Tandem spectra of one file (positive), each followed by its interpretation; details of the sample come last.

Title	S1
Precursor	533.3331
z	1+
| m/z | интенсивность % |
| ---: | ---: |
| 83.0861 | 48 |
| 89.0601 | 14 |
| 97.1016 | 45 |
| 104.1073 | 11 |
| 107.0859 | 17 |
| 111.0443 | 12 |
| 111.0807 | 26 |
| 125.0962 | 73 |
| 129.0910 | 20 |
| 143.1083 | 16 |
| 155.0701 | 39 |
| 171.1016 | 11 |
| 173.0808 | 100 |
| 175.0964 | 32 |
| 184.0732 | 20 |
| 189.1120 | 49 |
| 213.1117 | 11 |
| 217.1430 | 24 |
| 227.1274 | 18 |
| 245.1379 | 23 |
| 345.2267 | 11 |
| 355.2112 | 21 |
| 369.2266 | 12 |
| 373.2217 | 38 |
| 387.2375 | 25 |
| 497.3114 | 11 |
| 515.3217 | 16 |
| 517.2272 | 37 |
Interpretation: Best ion formula, uncertain: C27H49O10+. Observed at 4.5 min.
Assigned peaks: m/z 83.0861 C6H11+ | m/z 89.0601 C4H9O2+ | m/z 97.1016 C7H13+ | m/z 107.0859 C8H11+ | m/z 111.0443 C6H7O2+ | m/z 111.0807 C7H11O+ | m/z 129.0910 C7H13O2+ | m/z 155.0701 C8H11O3+ | m/z 171.1016 C9H15O3+ | m/z 173.0808 C8H13O4+ | m/z 175.0964 C8H15O4+ | m/z 184.0732 C9H12O4+• | m/z 189.1120 C9H17O4+ | m/z 213.1117 C11H17O4+ | m/z 217.1430 C11H21O4+ | m/z 227.1274 C12H19O4+ | m/z 245.1379 C12H21O5+ | m/z 345.2267 C18H33O6+ (loss of C9H16O4) | m/z 355.2112 C19H31O6+ (loss of C8H18O4) | m/z 369.2266 C20H33O6+ (loss of C7H16O4) | m/z 373.2217 C19H33O7+ (loss of C8H16O3) | m/z 387.2375 C20H35O7+ (loss of C7H14O3) | m/z 497.3114 C27H45O8+ (loss of 2 H2O) | m/z 515.3217 C27H47O9+ (loss of H2O)

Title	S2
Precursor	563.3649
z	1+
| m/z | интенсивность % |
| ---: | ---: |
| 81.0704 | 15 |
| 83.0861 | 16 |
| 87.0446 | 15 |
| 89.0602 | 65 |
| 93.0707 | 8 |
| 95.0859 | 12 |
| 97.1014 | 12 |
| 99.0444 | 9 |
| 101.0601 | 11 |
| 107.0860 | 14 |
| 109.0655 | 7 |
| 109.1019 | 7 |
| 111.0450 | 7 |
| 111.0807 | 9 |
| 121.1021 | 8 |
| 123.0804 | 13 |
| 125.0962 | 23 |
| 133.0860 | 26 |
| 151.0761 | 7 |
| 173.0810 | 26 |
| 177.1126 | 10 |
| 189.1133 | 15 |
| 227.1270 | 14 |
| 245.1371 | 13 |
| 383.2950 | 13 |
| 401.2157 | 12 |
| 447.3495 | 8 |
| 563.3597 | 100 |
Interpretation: By mass alone: 151.0761 C9H11O2+, 123.0804 C8H11O+, 111.0807 C7H11O+, 109.1019 C8H13+, 109.0655 C7H9O+, 107.0860 C8H11+, 101.0601 C5H9O2+, 99.0444 C5H7O2+, 97.1014 C7H13+, 95.0859 C7H11+, 89.0602 C4H9O2+, 87.0446 C4H7O2+, 83.0861 C6H11+, 81.0704 C6H9+. Observed at 4.5 min.

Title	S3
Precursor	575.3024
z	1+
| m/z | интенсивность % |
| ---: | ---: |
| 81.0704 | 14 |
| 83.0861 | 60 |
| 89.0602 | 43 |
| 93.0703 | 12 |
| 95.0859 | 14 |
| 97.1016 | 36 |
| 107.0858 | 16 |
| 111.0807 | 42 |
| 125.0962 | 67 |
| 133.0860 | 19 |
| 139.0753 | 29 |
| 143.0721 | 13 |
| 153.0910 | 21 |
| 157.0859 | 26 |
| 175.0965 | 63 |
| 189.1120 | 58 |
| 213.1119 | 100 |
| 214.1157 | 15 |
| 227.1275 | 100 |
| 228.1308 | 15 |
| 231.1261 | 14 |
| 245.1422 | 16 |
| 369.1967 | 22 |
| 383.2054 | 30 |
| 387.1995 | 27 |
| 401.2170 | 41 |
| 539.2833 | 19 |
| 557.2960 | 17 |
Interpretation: Best ion formula, uncertain: C28H47O12+. Observed at 4.6 min.
Assigned peaks: m/z 81.0704 C6H9+ | m/z 83.0861 C6H11+ | m/z 89.0602 C4H9O2+ | m/z 93.0703 C7H9+ | m/z 95.0859 C7H11+ | m/z 97.1016 C7H13+ | m/z 107.0858 C8H11+ | m/z 111.0807 C7H11O+ | m/z 139.0753 C8H11O2+ | m/z 153.0910 C9H13O2+ | m/z 157.0859 C8H13O3+ | m/z 175.0965 C8H15O4+ | m/z 189.1120 C9H17O4+ | m/z 213.1119 C11H17O4+ | m/z 227.1275 C12H19O4+ | m/z 383.2054 C20H31O7+ (loss of C8H16O5) | m/z 401.2170 C20H33O8+ (loss of C8H14O4) | m/z 557.2960 C28H45O11+ (loss of H2O)

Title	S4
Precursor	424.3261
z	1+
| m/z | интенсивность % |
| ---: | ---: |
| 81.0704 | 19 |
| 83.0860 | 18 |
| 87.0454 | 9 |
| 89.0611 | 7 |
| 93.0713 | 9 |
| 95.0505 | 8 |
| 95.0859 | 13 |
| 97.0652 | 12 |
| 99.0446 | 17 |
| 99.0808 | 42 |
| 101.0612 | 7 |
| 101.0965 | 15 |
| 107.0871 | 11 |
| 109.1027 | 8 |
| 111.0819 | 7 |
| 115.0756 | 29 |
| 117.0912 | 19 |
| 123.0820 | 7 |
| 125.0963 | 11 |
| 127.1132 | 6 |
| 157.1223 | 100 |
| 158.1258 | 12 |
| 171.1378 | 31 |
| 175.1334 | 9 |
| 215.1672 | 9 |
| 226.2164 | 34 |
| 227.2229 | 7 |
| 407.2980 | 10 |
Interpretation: Best ion formula, uncertain: C21H46NO7+. A better scan would help confirm this. Observed at 4.6 min.
Assigned peaks: m/z 81.0704 C6H9+ | m/z 83.0860 C6H11+ | m/z 95.0859 C7H11+ | m/z 97.0652 C6H9O+ | m/z 99.0446 C5H7O2+ | m/z 99.0808 C6H11O+ | m/z 101.0965 C6H13O+ | m/z 115.0756 C6H11O2+ | m/z 117.0912 C6H13O2+ | m/z 157.1223 C9H17O2+ | m/z 171.1378 C10H19O2+ | m/z 175.1334 C9H19O3+ | m/z 226.2164 C14H28NO+ (loss of C7H18O6)

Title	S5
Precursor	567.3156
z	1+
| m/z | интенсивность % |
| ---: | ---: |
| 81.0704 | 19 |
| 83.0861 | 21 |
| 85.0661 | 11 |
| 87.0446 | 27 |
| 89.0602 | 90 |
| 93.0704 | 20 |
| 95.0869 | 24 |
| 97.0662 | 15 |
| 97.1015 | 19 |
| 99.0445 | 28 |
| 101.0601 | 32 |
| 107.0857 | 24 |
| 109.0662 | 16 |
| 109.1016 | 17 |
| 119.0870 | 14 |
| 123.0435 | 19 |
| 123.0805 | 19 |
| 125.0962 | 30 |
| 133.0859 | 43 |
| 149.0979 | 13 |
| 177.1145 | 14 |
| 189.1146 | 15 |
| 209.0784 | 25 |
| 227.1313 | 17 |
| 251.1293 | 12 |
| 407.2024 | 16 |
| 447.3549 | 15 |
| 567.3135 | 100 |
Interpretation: By mass alone: 123.0805 C8H11O+, 109.1016 C8H13+, 107.0857 C8H11+, 101.0601 C5H9O2+, 99.0445 C5H7O2+, 97.1015 C7H13+, 93.0704 C7H9+, 89.0602 C4H9O2+, 87.0446 C4H7O2+, 83.0861 C6H11+, 81.0704 C6H9+. Observed at 4.6 min.

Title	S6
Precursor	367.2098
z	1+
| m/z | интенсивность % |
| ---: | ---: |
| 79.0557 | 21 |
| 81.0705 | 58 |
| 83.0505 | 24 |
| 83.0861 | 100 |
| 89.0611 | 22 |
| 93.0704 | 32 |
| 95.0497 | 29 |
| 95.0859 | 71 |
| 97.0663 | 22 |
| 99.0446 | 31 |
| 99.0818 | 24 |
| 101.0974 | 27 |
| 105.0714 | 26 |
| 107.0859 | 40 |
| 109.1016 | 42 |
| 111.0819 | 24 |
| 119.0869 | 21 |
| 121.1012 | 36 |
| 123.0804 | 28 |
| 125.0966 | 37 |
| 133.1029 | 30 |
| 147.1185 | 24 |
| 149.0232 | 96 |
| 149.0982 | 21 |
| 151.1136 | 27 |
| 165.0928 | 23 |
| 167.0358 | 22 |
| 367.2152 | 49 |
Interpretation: Best ion formula, uncertain: C20H31O6+. A better scan would help confirm this. Observed at 4.5 min.

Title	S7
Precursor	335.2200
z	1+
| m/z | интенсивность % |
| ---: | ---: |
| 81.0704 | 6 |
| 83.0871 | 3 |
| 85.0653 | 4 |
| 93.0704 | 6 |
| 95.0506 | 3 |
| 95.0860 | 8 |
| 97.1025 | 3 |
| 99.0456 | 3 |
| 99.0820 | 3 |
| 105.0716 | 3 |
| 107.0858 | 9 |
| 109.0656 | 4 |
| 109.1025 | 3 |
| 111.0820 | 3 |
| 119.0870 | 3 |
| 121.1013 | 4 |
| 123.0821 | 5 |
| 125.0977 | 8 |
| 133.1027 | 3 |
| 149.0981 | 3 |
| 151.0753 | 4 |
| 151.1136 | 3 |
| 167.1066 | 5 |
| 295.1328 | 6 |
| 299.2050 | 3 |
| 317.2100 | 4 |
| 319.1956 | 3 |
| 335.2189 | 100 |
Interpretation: Neutral losses: H2O to 317.2100. By mass alone: 121.1013 C9H13+, 109.0656 C7H9O+, 107.0858 C8H11+, 95.0860 C7H11+, 93.0704 C7H9+, 85.0653 C5H9O+, 81.0704 C6H9+. Observed at 4.5 min.

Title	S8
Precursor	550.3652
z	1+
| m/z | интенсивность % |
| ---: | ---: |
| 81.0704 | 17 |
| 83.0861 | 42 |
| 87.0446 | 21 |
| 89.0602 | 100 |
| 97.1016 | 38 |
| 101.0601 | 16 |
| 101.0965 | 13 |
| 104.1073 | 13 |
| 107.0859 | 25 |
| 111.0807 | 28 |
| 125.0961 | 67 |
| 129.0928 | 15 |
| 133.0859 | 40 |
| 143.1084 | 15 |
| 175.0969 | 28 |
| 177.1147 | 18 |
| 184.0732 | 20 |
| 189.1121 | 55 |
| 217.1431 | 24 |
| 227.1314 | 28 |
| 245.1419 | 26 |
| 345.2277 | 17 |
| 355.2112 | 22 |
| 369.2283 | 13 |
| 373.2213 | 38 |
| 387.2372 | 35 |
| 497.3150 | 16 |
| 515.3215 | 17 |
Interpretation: By mass alone: 111.0807 C7H11O+, 107.0859 C8H11+, 104.1073 C5H14NO+, 101.0965 C6H13O+, 101.0601 C5H9O2+, 97.1016 C7H13+, 89.0602 C4H9O2+, 87.0446 C4H7O2+, 83.0861 C6H11+, 81.0704 C6H9+. Observed at 4.5 min.

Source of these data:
Species: Homo sapiens
Instrument: Q Exactive
Study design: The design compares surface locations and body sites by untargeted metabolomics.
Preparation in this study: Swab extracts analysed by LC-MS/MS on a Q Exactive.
Material: skin swab
Area: left
Dataset: MS Human habitat Group 3
Accession: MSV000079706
